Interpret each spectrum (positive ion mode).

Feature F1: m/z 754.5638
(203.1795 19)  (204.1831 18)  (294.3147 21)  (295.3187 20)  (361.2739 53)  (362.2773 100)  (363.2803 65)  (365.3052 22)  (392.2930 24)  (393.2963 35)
Unassigned. RT = 3511 s

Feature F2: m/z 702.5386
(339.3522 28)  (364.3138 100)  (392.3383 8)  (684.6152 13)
C39H77NO7P+; most likely C39H76NO7P as [M+H]+. No structure assigned. A better scan would help confirm this. Estimated probability 0.92. RT = 3515 s

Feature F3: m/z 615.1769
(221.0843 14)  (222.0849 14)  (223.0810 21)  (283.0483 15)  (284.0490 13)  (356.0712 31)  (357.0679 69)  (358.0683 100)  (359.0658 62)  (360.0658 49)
Formula candidates: C27H32N2NaO13+ 0.15. RT = 3531 s

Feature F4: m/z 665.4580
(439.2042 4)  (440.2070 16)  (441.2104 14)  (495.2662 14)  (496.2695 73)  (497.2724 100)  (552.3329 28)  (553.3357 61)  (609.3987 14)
Tentative composition C42H64O4P+. The selected precursor is its M+2 isotope peak. RT = 3533 s

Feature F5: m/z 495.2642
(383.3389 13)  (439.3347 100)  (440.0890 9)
The ion is C30H40O4P+. A better scan would help confirm this. Much of the strong signal is not assigned to this ion. RT = 3534 s

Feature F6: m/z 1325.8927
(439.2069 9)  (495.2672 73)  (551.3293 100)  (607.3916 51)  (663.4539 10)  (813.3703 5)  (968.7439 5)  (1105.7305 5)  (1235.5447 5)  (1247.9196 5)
Tentative composition C84H127O8P2+. Another ion of the same compound would help confirm this. Much of the strong signal is not assigned to this ion. RT = 3537 s

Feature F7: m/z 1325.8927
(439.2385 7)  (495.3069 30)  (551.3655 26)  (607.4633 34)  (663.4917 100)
Tentative composition C84H127O8P2+. Another ion of the same compound would help confirm this. Much of the strong signal is not assigned to this ion. RT = 3538 s

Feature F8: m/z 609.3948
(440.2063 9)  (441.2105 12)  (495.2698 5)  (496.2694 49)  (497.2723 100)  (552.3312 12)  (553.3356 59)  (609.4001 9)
Tentative composition C38H56O4P+. The selected precursor is its M+2 isotope peak. RT = 3542 s

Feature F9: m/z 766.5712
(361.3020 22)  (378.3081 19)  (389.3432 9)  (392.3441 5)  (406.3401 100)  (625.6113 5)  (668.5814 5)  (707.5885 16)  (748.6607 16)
The ion is C44H81NO7P+. A better scan would help confirm this. RT = 3553 s

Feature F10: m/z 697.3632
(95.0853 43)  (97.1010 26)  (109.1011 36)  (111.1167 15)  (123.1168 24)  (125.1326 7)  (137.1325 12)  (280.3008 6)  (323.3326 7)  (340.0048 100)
Fragments with one fitting formula: 137.1325 C10H17+, 125.1326 C9H17+, 123.1168 C9H15+, 111.1167 C8H15+, 109.1011 C8H13+, 97.1010 C7H13+, 95.0853 C7H11+. RT = 3564 s

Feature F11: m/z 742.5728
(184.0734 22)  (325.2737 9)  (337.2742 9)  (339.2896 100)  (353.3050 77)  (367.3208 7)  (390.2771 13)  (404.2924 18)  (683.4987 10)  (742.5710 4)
Tentative composition C42H81NO7P+. RT = 3565 s.
Assigned peaks: 184.0734: C5H15NO4P+ | 325.2737: C20H37O3+ | 337.2742: C21H37O3+ | 339.2896: C21H39O3+ | 353.3050: C22H41O3+ | 367.3208: C23H43O3+ | 390.2771: C20H41NO4P+ | 404.2924: C21H43NO4P+ | 742.5710: C42H81NO7P+ precursor

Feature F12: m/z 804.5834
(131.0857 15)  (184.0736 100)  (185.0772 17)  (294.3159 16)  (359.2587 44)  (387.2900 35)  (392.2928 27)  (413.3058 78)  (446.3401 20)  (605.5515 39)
Tentative composition C47H83NO7P+. A better scan would help confirm this. Estimated probability 0.65. RT = 3567 s.
Assigned peaks: 131.0857: C10H11+ | 184.0736: C5H15NO4P+ | 294.3159: C20H40N+ | 359.2587: C23H35O3+ | 387.2900: C25H39O3+ | 392.2928: C20H43NO4P+ | 413.3058: C27H41O3+ | 446.3401: C24H49NO4P+ | 605.5515: C39H73O4+

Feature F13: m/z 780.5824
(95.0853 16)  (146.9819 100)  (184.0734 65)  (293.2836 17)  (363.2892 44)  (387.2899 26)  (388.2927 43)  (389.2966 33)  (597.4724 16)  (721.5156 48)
Fragments with one fitting formula: 95.0853 C7H11+. RT = 3571 s

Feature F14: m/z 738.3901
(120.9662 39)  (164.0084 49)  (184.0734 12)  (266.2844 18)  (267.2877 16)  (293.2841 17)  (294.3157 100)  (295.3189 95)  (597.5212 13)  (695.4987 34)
No annotation. RT = 3572 s

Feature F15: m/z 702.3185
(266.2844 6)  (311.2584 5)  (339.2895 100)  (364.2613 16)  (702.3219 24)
Formula candidates: C31H54NNaO13P+ 0.61. Top candidate: [M+Na]+ of C31H54NO13P. Assuming C31H54NNaO13P+: peaks explained: 339.2895 C21H39O3+, 311.2584 C19H35O3+, 266.2844 C18H36N+. RT = 3578 s

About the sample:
Species: Homo sapiens
MS platform: LTQ Orbitrap Velos
Preparation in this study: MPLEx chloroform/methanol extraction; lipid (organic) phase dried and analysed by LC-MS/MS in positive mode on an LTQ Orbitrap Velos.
Method: lipidomics, positive mode
Treatment: MERS-CoV delta35 mutant infection
Time: 12 hours
Material: Calu-3 2B4 cells
Data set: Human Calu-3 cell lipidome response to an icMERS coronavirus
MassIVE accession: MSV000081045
